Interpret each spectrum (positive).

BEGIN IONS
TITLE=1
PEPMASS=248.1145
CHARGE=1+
68.0498 2
68.9689 2
81.0701 3
91.8917 2
95.0603 5 C5H7N2+
97.0764 2
113.0420 2
120.0560 5 C6H6N3+
122.0714 3
124.0874 7 C6H10N3+
134.0716 3
137.0826 54 C6H9N4+
138.0859 2
161.0824 100 C8H9N4+
162.0797 2
162.0857 9
165.0774 12 C7H9N4O+
167.9940 4
179.0931 78 C8H11N4O+
180.0897 2
180.0966 9
202.1096 5 C10H12N5+
203.1125 2
205.1201 3
207.0025 2
207.0880 11 C9H11N4O2+
220.1196 27 C10H14N5O+
221.1231 3
230.7446 2
END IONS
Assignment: Best ion formula, uncertain: C11H14N5O2+. Retention 9.4 min.

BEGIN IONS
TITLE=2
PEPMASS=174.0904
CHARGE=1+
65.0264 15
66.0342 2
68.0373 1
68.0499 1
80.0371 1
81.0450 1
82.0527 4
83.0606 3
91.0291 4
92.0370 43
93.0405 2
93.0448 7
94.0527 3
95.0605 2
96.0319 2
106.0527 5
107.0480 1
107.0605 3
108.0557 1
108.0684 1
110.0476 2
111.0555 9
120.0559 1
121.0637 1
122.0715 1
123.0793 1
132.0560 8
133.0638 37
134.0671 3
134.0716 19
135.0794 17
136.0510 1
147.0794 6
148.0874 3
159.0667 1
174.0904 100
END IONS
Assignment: Losses from the precursor: HCN to 147.0794. By mass alone: 134.0716 C7H8N3+, 132.0560 C7H6N3+, 107.0605 C6H7N2+. Retention 9.4 min.

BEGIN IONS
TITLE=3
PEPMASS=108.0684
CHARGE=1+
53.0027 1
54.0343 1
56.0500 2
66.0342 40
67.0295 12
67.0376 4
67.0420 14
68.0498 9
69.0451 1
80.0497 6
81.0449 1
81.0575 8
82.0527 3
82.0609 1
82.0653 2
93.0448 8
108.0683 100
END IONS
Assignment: Losses from the precursor: HCN to 81.0575. By mass alone: 93.0448 C5H5N2+, 80.0497 C5H6N+, 68.0498 C4H6N+, 67.0295 C3H3N2+, 66.0342 C4H4N+. Retention 9.4 min.

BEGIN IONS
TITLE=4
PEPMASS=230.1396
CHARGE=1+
56.0501 8 C3H6N+
67.0296 10 C3H3N2+
81.0450 10 C4H5N2+
83.0605 9 C4H7N2+
98.0715 8 C4H8N3+
106.0401 26 C5H4N3+
107.0435 7
107.0606 11 C6H7N2+
108.0559 15 C5H6N3+
109.0766 8 C6H9N2+
110.0716 9 C5H8N3+
111.0797 7
111.0921 8 C6H11N2+
122.0717 16 C6H8N3+
134.0718 7 C7H8N3+
135.0036 7
137.0828 7 C6H9N4+
147.0669 58 C7H7N4+
147.0798 15 C8H9N3+•
148.0701 10
148.0753 9
148.0875 17 C8H10N3+
149.0825 37 C7H9N4+
161.0826 8 C8H9N4+
162.9985 7
163.0988 11 C8H11N4+
165.9626 7
187.0983 29 C10H11N4+
188.0938 32 C9H10N5+
188.1063 100 C10H12N4+•
189.1096 16
189.1156 7
190.1095 16 C9H12N5+
191.1171 7
214.1095 10 C11H12N5+
230.1402 17 C12H16N5+ (precursor)
END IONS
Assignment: Best ion formula, uncertain: C12H16N5+. This spectrum alone may not be enough to confirm it. Retention 9.4 min.

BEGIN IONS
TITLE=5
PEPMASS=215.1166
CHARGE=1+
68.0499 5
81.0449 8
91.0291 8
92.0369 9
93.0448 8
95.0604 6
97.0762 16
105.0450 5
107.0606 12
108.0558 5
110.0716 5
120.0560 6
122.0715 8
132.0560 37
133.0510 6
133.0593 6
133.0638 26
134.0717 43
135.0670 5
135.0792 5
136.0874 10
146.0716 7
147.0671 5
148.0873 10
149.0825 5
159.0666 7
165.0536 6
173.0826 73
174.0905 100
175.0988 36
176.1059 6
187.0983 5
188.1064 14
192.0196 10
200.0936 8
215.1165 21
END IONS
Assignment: Losses from the precursor: HCN to 188.1064. By mass alone: 173.0826 C9H9N4+, 159.0666 C8H7N4+, 149.0825 C7H9N4+, 148.0873 C8H10N3+, 147.0671 C7H7N4+, 146.0716 C8H8N3+, 107.0606 C6H7N2+, 105.0450 C6H5N2+, 97.0762 C5H9N2+, 95.0604 C5H7N2+, 93.0448 C5H5N2+, 91.0291 C5H3N2+, 81.0449 C4H5N2+. Retention 9.4 min.

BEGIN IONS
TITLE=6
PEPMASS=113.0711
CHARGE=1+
54.0344 15 C3H4N+
55.0547 4
56.0500 23 C3H6N+
58.0656 20 C3H8N+
59.0609 8 C2H7N2+
60.0448 5 C2H6NO+
68.0498 21 C4H6N+
69.0451 31 C3H5N2+
69.0702 2
70.0655 90 C4H8N+
71.0607 59 C3H7N2+
72.0447 5 C3H6NO+
72.0811 29
73.0471 3
73.0763 3
79.0545 4
80.0496 5
81.0449 5 C4H5N2+
81.0575 2
82.0653 5
83.0605 78 C4H7N2+
84.0557 2
84.0639 3
84.0810 6
85.0761 18 C4H9N2+
86.0602 2
89.0021 6
90.0008 2
91.0574 13
94.0653 2
95.0605 29 C5H7N2+
96.0445 4
96.0809 69
97.0761 100
98.0075 3
113.0711 88 C5H9N2O+ (precursor)
END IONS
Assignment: Composition C5H9N2O+; not identified further. Retention 9.5 min.

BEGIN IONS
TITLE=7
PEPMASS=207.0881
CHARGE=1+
56.0500 12 C3H6N+
58.0656 6 C3H8N+
59.0609 9 C2H7N2+
68.0499 7 C4H6N+
70.0655 8 C4H8N+
83.0607 7 C4H7N2+
85.0763 7
95.0604 17 C5H7N2+
97.0761 14 C5H9N2+
98.0714 11 C4H8N3+
109.0762 8 C6H9N2+
110.0716 12 C5H8N3+
111.0919 13 C6H11N2+
112.0871 14
115.9643 15
122.0715 21 C6H8N3+
123.0920 6 C7H11N2+
124.0873 18 C6H10N3+
125.0826 7 C5H9N4+
136.0875 7 C7H10N3+
137.0826 100 C6H9N4+
138.0860 7
138.1028 5
148.0873 13 C8H10N3+
149.0824 9 C7H9N4+
150.1028 17
161.0824 24 C8H9N4+
163.0978 17 C8H11N4+
164.0933 10
164.1182 10
165.0773 18 C7H9N4O+
165.1137 18
166.1090 19
179.0931 55 C8H11N4O+
189.1144 8
191.1296 14
END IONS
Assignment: Best ion formula, uncertain: C9H11N4O2+. Retention 9.5 min.

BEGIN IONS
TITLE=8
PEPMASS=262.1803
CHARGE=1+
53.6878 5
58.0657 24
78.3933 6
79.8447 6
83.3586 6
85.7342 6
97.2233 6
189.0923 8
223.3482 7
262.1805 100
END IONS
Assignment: Composition C16H24NO2+; not identified further. Retention 9.5 min.

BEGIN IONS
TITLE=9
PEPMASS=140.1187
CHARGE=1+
56.0500 13 C3H6N+
57.0452 5 C2H5N2+
58.0292 10
58.0656 10 C3H8N+
59.0609 6 C2H7N2+
60.0449 2
68.0498 4 C4H6N+
70.0655 7 C4H8N+
71.0607 8 C3H7N2+
72.0447 3
72.0811 3
81.0450 10 C4H5N2+
82.0653 16 C5H8N+
83.0605 4 C4H7N2+
85.0762 3
95.0605 41 C5H7N2+
96.0811 4
97.0762 18 C5H9N2+
98.0714 100 C4H8N3+
98.0966 7 C6H12N+
98.9615 3
99.0554 18
99.0747 6
99.0918 20 C5H11N2+
100.0506 12
108.0683 10
111.0919 5 C6H11N2+
112.0871 4 C5H10N3+
113.0711 7
113.9641 3
116.9722 17
118.9676 4
122.0716 47
123.0749 4
123.0920 22 C7H11N2+
140.1187 33 C7H14N3+ (precursor)
END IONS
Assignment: Ion C7H14N3+, likely [M+H]+ of C7H13N3; structure open. Retention 9.5 min.

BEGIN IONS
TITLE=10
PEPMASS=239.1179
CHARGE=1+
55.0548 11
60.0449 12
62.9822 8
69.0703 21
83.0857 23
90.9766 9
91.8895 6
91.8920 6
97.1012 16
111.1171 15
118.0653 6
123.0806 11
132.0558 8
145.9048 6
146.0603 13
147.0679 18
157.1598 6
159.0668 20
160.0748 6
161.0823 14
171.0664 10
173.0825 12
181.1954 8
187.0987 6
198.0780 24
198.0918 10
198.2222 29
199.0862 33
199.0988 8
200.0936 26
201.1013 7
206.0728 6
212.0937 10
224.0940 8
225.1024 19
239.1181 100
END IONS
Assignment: Best ion formula, uncertain: C15H15N2O+. This spectrum alone may not be enough to confirm it. Retention 9.5 min.

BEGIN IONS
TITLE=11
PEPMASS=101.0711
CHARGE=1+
56.0500 7 C3H6N+
58.0292 2
58.0656 17 C3H8N+
59.0609 100 C2H7N2+
60.0449 14 C2H6NO+
60.0642 2
72.0811 5
74.0967 13
83.0605 1
83.0687 2
84.0809 9
86.0840 1
101.0711 7 C4H9N2O+ (precursor)
END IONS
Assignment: Ion C4H9N2O+, likely [M+H]+ of C4H8N2O; structure open. Retention 9.5 min.

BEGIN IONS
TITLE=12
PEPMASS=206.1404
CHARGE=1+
56.0500 12 C3H6N+
68.0498 10 C4H6N+
81.0450 8 C4H5N2+
82.0653 7 C5H8N+
95.0604 34 C5H7N2+
97.0762 15 C5H9N2+
98.0713 6 C4H8N3+
109.0763 10 C6H9N2+
110.0716 6 C5H8N3+
111.0920 13 C6H11N2+
112.0871 13 C5H10N3+
115.9644 15
120.0558 8 C6H6N3+
121.0764 8 C7H9N2+
122.0716 18 C6H8N3+
123.0793 7
123.0919 8 C7H11N2+
124.0874 20 C6H10N3+
126.1028 9 C6H12N3+
133.9750 7
136.0872 9 C7H10N3+
137.0826 100 C6H9N4+
138.1033 7 C7H12N3+
148.0872 20 C8H10N3+
150.1028 10 C8H12N3+
161.0824 35 C8H9N4+
163.0982 14 C8H11N4+
164.0937 23 C7H10N5+
164.1186 7 C9H14N3+
165.0535 7
165.0775 25
165.1138 28 C8H13N4+
166.1088 7 C7H12N5+
179.0930 57
189.1138 25 C10H13N4+
206.1402 31 C10H16N5+ (precursor)
END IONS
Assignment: Best ion formula, uncertain: C10H16N5+. Retention 9.6 min.

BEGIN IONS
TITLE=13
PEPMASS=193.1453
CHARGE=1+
56.0500 14 C3H6N+
58.0657 12 C3H8N+
59.0609 18 C2H7N2+
60.0449 18
68.0499 16 C4H6N+
70.0655 19 C4H8N+
81.0450 12 C4H5N2+
83.0605 20 C4H7N2+
85.0762 11 C4H9N2+
93.0699 19 C7H9+
95.0604 25 C5H7N2+
97.0761 20 C5H9N2+
98.0714 11 C4H8N3+
109.0762 25 C6H9N2+
110.0715 31 C5H8N3+
111.0919 21 C6H11N2+
112.0871 35 C5H10N3+
122.0717 24 C6H8N3+
124.0874 22 C6H10N3+
125.0825 19 C5H9N4+
133.0652 11
134.0717 10 C7H8N3+
135.0442 10
135.0922 11 C8H11N2+
135.1172 100
136.0874 49 C7H10N3+
148.0872 10 C8H10N3+
149.0827 22 C7H9N4+
150.1028 28 C8H12N3+
151.0981 34 C7H11N4+
152.1186 16 C8H14N3+
152.1437 11
153.1140 19 C7H13N4+
176.1183 10 C10H14N3+
177.1135 26
193.1453 29 C10H17N4+ (precursor)
END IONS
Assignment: Best ion formula, uncertain: C10H17N4+. This spectrum alone may not be enough to confirm it. Retention 9.6 min.

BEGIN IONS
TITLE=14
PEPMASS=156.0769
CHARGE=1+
56.0500 3
58.0656 5 C3H8N+
59.0609 5 C2H7N2+
69.0451 36 C3H5N2+
70.0655 6 C4H8N+
71.0607 2
72.0811 7 C4H10N+
82.0654 2
83.0606 5 C4H7N2+
84.0557 2
85.0762 8 C4H9N2+
86.0602 6 C4H8NO+
87.0555 4 C3H7N2O+
87.0918 5
94.0652 2
95.0605 4 C5H7N2+
97.0761 19 C5H9N2+
98.0713 3
98.0966 3
99.0918 3
105.0731 4
109.0763 7
110.0715 100 C5H8N3+
111.0748 6
111.0919 11
112.0871 7 C5H10N3+
112.0952 2
113.0827 2
113.1075 4
114.0665 2
114.1029 16
121.0763 3
138.1030 15
139.0872 2
139.1235 5
140.1187 6
END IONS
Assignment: Tentatively histidine, NC(Cc1c[nH]cn1)C(=O)O (C6H9N3O2, [M+H]+). Retention 9.6 min.
Candidates for C6H9N3O2 [M+H]+, with the chance of each: histidine, NC(Cc1c[nH]cn1)C(=O)O, p=0.63; something else, p=0.37

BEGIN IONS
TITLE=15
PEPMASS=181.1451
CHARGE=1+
56.0501 17 C3H6N+
58.0657 14 C3H8N+
59.0609 18 C2H7N2+
70.0655 22 C4H8N+
82.0654 14 C5H8N+
83.0606 17 C4H7N2+
85.0763 17 C4H9N2+
95.0605 18 C5H7N2+
97.0762 39 C5H9N2+
98.0714 17 C4H8N3+
99.0555 17
110.0715 30 C5H8N3+
111.0919 29 C6H11N2+
112.0872 47 C5H10N3+
113.9640 100
114.1029 17 C5H12N3+
116.9722 63
118.9677 14
122.0716 24 C6H8N3+
123.0806 15
123.0920 41 C7H11N2+
124.0875 23 C6H10N3+
125.1076 15 C7H13N2+
131.9747 32
136.0875 41 C7H10N3+
138.1031 60 C7H12N3+
139.0620 31
139.0746 17
139.0984 49 C6H11N4+
139.9884 65
140.0824 15
140.1187 21 C7H14N3+
141.9591 15
159.9695 18
164.1185 43 C9H14N3+
181.1452 63 C9H17N4+ (precursor)
END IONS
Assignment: Composition C9H17N4+; not identified further. This scan alone may not settle the call. Retention 9.6 min.

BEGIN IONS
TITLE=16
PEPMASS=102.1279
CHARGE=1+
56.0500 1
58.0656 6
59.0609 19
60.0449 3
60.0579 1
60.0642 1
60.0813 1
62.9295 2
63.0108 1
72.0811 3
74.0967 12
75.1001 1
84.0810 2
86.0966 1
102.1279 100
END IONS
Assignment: Composition C6H16N+; not identified further. Retention 9.6 min.

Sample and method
Source: Rattus norvegicus
Instrument: Q Exactive
Sex: female
Time: baseline
Study: Nicotine Feeding Response Metabolomics
Repository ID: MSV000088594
